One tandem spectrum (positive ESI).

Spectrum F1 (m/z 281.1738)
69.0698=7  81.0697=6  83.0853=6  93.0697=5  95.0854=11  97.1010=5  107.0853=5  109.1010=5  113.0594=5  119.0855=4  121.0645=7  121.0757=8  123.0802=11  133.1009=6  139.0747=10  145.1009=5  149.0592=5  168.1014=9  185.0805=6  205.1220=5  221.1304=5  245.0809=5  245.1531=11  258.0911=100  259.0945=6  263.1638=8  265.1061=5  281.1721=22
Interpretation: Likely formula C16H24O4 ([M+H]+, ion C16H25O4+). Some main peaks are unassigned, so the spectrum may be mixed. It comes off at 3.7 min.

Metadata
Sample origin: Alternaria
MS platform: Q Exactive
Extract: ethyl acetate
Method: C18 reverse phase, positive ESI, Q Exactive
Time: 3 weeks
Material: fungal culture extract
Dataset: Chemical and Genetic Fungal Diversity
Repository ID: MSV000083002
